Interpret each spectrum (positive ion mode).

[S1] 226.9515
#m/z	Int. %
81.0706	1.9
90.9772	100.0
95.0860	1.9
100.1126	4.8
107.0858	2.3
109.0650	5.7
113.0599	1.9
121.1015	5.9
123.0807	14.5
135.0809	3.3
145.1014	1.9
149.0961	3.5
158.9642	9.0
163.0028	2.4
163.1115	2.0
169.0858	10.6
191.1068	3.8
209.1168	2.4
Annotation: Reads as inorganic or metal-containing ion. Estimated probability 0.80. It comes off at 188 s.

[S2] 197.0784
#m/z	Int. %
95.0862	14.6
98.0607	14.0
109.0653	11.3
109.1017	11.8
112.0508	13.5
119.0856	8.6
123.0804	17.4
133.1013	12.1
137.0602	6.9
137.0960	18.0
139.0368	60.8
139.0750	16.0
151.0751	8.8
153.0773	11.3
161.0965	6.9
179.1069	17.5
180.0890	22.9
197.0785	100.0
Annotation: C8H14NaO4+; most likely C8H14O4 as [M+Na]+. No structure assigned. Estimated probability 0.75. It comes off at 177 s.
Peaks:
  95.0862 = C7H11+ (loss of CH3NaO4)
  109.0653 = C7H9O+ (loss of CH5NaO3)
  123.0804 = C8H11O+ (loss of H3NaO3)
  137.0602 = C8H9O2+ (loss of H5NaO2)
  139.0368 = C5H8NaO3+ (loss of C3H6O)
  139.0750 = C8H11O2+ (loss of H3NaO2)
  197.0785 = precursor

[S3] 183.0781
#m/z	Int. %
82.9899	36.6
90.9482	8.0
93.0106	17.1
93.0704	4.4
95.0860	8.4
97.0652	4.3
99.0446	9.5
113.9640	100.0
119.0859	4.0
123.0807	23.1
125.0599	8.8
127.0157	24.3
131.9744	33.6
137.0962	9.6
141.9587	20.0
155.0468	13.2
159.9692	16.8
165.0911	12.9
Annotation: Ion formula probably C6H16O4P+. This spectrum alone may not be enough to confirm it. Much of the strong signal is not assigned to this ion. It comes off at 190 s.

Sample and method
Acquired on: Q Exactive
Run details: run type: blank; method: positive mode
Title: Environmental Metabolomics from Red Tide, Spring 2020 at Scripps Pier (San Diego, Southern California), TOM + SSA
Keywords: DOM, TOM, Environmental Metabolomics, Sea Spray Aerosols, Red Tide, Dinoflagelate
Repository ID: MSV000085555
